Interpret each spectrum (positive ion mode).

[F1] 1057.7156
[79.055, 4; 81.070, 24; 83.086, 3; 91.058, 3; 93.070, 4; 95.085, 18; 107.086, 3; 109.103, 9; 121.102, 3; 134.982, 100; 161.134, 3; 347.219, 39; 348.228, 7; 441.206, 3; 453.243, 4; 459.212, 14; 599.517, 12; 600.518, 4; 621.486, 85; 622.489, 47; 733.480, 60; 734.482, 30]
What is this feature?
Small ions: 95.085 C7H11+, 81.070 C6H9+. Retention time: 420 s.

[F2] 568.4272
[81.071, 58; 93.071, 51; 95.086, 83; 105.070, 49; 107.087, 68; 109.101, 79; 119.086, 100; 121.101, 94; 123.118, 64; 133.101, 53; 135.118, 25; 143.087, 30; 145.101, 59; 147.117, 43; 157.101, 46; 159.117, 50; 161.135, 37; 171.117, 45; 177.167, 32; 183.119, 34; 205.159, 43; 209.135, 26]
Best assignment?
Small ions: 171.117 C13H15+, 159.117 C12H15+, 157.101 C12H13+, 147.117 C11H15+, 145.101 C11H13+, 133.101 C10H13+, 121.101 C9H13+, 119.086 C9H11+, 109.101 C8H13+, 105.070 C8H9+, 95.086 C7H11+. Retention time: 416 s.

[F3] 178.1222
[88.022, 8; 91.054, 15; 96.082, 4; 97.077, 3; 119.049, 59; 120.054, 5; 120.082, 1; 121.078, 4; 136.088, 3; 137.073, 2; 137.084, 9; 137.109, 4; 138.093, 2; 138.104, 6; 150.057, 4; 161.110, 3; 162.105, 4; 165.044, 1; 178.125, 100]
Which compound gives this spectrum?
Mass differences fit C3H9N to 119.049. Small ions: 91.054 C7H7+. Tentative formulas, best first: C11H16NO+ (45% of fragment height). Retention time: 411 s.

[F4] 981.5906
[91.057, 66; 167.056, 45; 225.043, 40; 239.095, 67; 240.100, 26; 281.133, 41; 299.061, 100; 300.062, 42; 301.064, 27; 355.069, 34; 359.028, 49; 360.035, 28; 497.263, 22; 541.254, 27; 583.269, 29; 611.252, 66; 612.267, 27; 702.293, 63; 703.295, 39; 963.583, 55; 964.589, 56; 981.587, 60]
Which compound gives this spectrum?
Best ion formula, uncertain: C52H89N2O11S2+. Another ion of the same compound would help confirm this. Estimated probability 0.58. Retention time: 411 s.
Peak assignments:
981.587: precursor
964.589: C52H88N2O10S2+•
963.583: C52H87N2O10S2+ (loss of H2O)
703.295: C32H51N2O11S2+
612.267: C30H46NO8S2+
611.252: C30H43O11S+
583.269: C28H43N2O9S+
355.069: C12H19O10S+
239.095: C9H19O5S+
225.043: C7H13O6S+
91.057: C4H11S+

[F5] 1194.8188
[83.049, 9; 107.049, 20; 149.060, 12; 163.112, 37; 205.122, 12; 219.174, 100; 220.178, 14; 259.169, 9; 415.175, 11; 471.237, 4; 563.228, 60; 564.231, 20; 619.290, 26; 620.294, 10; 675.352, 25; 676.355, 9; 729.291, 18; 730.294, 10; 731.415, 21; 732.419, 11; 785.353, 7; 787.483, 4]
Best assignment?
[M+NH4]+ of C73H108O12, probably Antioxidant 1010, CC(C)(C)c1cc(CCC(=O)OCC(COC(=O)CCc2cc(C(C)(C)C)c(O)c(C(C)(C)C)c2)(COC(=O)CCc2cc(C(C)(C)C)c(O)c(C(C)(C)C)c2)COC(=O)CCc2cc(C(C)(C)C)c(O)c(C(C)(C)C)c2)cc(C(C)(C)C)c1O. Estimated probability 0.84. Retention time: 415 s.
Possible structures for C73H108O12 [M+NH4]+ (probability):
Antioxidant 1010, CC(C)(C)c1cc(CCC(=O)OCC(COC(=O)CCc2cc(C(C)(C)C)c(O)c(C(C)(C)C)c2)(COC(=O)CCc2cc(C(C)(C)C)c(O)c(C(C)(C)C)c2)COC(=O)CCc2cc(C(C)(C)C)c(O)c(C(C)(C)C)c2)cc(C(C)(C)C)c1O 0.84
something else 0.16
Peak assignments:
785.353: C45H53O12+
731.415: C44H59O9+
729.291: C41H45O12+
675.352: C40H51O9+
471.237: C27H35O7+
415.175: C23H27O7+
259.169: C17H23O2+
219.174: C15H23O+ (piece *Cc1cc(C(C)(C)C)c(O)c(C(C)(C)C)c1)
205.122: C13H17O2+
163.112: C11H15O+
149.060: C9H9O2+
107.049: C7H7O+ hydroxybenzyl
83.049: C5H7O+

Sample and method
Organism: Zea mays with Bacillus subtilis
Mass spectrometer: Q-Exactive
Preparation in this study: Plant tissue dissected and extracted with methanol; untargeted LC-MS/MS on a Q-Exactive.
Extract: methanol
Treatment: Bacillus subtilis inoculation
Material: corn plant tissue
Data set: Corn-Bacillus Interaction V
Tags: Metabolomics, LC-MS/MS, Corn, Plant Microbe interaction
